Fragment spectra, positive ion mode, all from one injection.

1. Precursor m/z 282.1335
strong: 136.0627, 165.0546 [C9H9O3+], 183.1146
medium: 83.0576, 101.0593 [C5H9O2+], 118.0866 [C5H12NO2+], 120.0808 [C8H10N+], 123.0438 [C7H7O2+], 137.0594 [C8H9O2+], 162.0401 [C5H8NO5+], 180.1013 [C10H14NO2+]
weak: 100.0754 [C5H10NO+], 102.0616, 119.0499 [C8H7O+], 121.0638, 123.0114, 166.0576, 166.0868 [C9H12NO2+], 168.0690, 176.1069 [C11H14NO+], 263.1407, 280.1542
Result: Ion C14H20NO5+, likely [M+H]+ of C14H19NO5; structure open. Retention 1.0 min.

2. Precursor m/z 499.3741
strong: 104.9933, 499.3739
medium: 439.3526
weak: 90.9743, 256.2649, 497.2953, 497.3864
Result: Neutral losses: C2H4O2 to 439.3526. Candidate ion formulas, none certain: C27H51N2O6+, score 0.24. Retention 10.5 min.

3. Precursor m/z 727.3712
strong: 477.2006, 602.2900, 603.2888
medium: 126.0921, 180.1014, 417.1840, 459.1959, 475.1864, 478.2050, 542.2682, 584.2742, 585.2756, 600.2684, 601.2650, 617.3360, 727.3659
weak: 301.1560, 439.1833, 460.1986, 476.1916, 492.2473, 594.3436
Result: Fragments with one fitting formula: 126.0921 C7H12NO+. Candidate ion formulas, none certain: C41H51N4O8+, score 0.22. Retention 4.9 min.

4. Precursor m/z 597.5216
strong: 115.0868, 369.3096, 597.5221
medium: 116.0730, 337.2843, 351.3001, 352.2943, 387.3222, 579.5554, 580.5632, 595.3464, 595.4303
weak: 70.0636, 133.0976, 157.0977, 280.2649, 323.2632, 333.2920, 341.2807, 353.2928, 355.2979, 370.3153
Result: Ion formula C35H69N2O5+; adduct and structure open. This scan alone may not settle the call. Retention 8.7 min.

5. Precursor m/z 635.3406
strong: 329.1478 [C16H22N2NaO4+], 331.1638 [C16H24N2NaO4+]
medium: 148.0743 [C7H11NNaO+], 180.1027 [C10H14NO2+], 202.0849 [C10H13NNaO2+], 204.0632 [C9H11NNaO3+], 327.1690 [C17H24N2NaO3+], 332.1663, 635.3389 [C33H48N4NaO7+ precursor]
weak: 206.0791 [C9H13NNaO3+], 330.1533, 633.3271
Result: Tentative composition C33H48N4NaO7+. This ion alone may not settle the call. Retention 4.5 min.

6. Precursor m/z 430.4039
strong: 430.4048 [C29H52NO+ precursor]
medium: 161.1325 [C12H17+], 397.3847
weak: 83.0886, 95.0864 [C7H11+], 107.0849 [C8H11+], 109.1019 [C8H13+], 111.1171 [C8H15+], 119.0893, 121.1018 [C9H13+], 123.1159, 133.0994, 135.1169 [C10H15+], 147.1194, 149.1334 [C11H17+], 163.1498, 165.0902, 175.1486 [C13H19+], 201.1628, 203.1799 [C15H23+], 398.3943, 412.3815
Result: Tentative composition C29H52NO+. Likely class: Steroids and steroid derivatives. Retention 10.5 min.

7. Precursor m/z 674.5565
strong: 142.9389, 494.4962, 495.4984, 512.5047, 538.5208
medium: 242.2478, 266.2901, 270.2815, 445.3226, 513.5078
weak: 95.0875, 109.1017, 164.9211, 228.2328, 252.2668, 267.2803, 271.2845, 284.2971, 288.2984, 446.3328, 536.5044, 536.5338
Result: Neutral losses: C6H10O5 to 512.5047. Fragments with one fitting formula: 109.1017 C8H13+. Retention 9.1 min.

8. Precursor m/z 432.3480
strong: 414.3372 [C27H44NO2+ loss of H2O], 432.3469 [C27H46NO3+ precursor]
medium: 112.0754 [C6H10NO+], 162.1288 [C11H16N+], 415.3403
weak: 140.1076 [C8H14NO+], 146.0265, 161.1329 [C12H17+], 273.2215 [C19H29O+], 396.3264 [C27H42NO+ loss of 2 H2O], 416.3448
Result: [M+H]+ of C27H45NO3; a weak lead is CC1CNC2C(C)C3C(CC4C5CCC6CC(O)CCC6(C)C5CCC43C)OC2(O)C1 or something close to it. Likely class: Steroids and steroid derivatives. Retention 4.5 min.
Chance of each structure for C27H45NO3 [M+H]+: 35% CC1CNC2C(C)C3C(CC4C5CCC6CC(O)CCC6(C)C5CCC43C)OC2(O)C1 | 6% CC1CNC2(CC1O)OC1CC3C4CCC5CC(O)CCC5(C)C4CCC3(C)C1C2C | 3% Peimine, CC1CCC2N(C1)CC1C3CC4C(CC(O)C5CC(O)CCC54C)C3CCC1C2(C)O | 56% other

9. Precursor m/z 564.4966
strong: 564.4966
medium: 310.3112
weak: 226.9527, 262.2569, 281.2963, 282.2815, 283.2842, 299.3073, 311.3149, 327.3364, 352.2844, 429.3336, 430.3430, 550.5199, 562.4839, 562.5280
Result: Ion formula C33H67NNaO4+; adduct and structure open. This ion alone may not settle the call. Retention 9.7 min.

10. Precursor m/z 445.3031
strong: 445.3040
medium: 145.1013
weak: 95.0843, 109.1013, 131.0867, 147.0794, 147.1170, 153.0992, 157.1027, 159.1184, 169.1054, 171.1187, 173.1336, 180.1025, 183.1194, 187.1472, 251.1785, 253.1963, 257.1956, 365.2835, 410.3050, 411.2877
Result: Fragments with one fitting formula: 147.1170 C11H15+, 145.1013 C11H13+, 109.1013 C8H13+. Retention 5.0 min.

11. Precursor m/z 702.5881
strong: 284.2961 [C18H38NO+], 522.5247 [C34H68NO2+], 523.5272, 540.5354 [C34H70NO3+]
medium: 256.2614, 302.3050 [C18H40NO2+], 541.5383
weak: 266.2843 [C18H36N+], 281.0524, 285.2990, 303.3119, 355.0716, 371.1043, 504.5155 [C34H66NO+], 505.5200, 522.4689, 524.5282, 564.4925
Result: Tentatively the lipid HexCer 34:0;O2 (C40H79NO8, [M+H]+). Retention 9.7 min.

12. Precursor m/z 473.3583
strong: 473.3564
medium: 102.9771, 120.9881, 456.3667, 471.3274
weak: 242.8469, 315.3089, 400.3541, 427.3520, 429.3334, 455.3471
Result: Neutral losses: H2O to 455.3471, CH2O2 to 427.3520. Retention 9.6 min.

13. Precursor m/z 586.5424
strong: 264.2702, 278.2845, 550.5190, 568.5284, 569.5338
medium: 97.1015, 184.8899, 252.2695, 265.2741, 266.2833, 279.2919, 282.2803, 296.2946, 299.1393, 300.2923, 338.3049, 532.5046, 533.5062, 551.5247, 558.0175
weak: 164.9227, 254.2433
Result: Ion formula C35H72NO5+; adduct and structure open. Retention 9.6 min.

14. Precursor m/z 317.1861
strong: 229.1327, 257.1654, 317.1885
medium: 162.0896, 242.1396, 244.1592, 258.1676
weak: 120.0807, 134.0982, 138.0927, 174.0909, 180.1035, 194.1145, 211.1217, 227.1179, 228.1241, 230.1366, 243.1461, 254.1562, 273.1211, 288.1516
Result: Neutral losses: C2H4O2 to 257.1654. Fragments with one fitting formula: 120.0807 C8H10N+. Retention 4.9 min.

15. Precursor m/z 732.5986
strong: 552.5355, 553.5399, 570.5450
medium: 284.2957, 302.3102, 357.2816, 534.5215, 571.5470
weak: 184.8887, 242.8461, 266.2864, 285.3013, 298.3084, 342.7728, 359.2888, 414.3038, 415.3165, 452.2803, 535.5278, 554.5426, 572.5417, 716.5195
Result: Neutral losses: C6H10O5 to 570.5450, C6H12O6 to 552.5355. Retention 9.5 min.

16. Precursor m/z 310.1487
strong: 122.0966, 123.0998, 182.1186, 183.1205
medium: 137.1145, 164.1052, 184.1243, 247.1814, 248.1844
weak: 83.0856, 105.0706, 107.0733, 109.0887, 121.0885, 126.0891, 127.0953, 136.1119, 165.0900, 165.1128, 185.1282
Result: Fragments with one fitting formula: 165.1128 C7H17O4+, 122.0966 C8H12N+, 105.0706 C8H9+, 83.0856 C6H11+. Retention 4.3 min.

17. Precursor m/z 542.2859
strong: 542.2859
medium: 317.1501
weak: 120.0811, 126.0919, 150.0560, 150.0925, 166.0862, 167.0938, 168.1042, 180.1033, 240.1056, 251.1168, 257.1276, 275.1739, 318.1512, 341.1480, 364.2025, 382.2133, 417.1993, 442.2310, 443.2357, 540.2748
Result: Fragments with one fitting formula: 126.0919 C7H12NO+, 120.0811 C8H10N+. Retention 3.8 min.

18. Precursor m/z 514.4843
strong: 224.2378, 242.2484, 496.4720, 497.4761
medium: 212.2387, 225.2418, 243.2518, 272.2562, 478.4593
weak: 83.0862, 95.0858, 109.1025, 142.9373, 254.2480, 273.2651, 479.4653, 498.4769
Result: Candidate ion formulas, none certain: C31H64NO4+, score 0.92. If right, neutral C31H63NO4, [M+H]+. Assuming C31H64NO4+: assigned ions: 496.4720 C31H62NO3+, 254.2480 C16H32NO+, 242.2484 C15H32NO+, 224.2378 C15H30N+, 95.0858 C7H11+, 83.0862 C6H11+. Retention 9.5 min.

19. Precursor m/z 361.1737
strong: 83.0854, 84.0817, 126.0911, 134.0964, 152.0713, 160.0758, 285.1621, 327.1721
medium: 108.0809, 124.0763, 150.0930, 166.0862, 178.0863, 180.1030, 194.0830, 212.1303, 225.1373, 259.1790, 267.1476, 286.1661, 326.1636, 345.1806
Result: Fragments with one fitting formula: 152.0713 C8H10NO2+, 134.0964 C9H12N+, 124.0763 C7H10NO+, 108.0809 C7H10N+, 83.0854 C6H11+. Retention 3.7 min.

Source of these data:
Sample origin: Homo sapiens
MS platform: maXis
Study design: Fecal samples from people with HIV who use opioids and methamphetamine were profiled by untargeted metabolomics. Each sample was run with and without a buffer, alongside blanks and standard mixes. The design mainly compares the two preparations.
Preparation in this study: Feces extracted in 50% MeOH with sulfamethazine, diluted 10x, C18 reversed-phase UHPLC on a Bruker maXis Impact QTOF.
Method: C18 RP-UHPLC, Bruker maXis Impact
Material: feces
Clinical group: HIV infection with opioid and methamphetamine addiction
Treatment: no buffer
Extract: 50% methanol
Study: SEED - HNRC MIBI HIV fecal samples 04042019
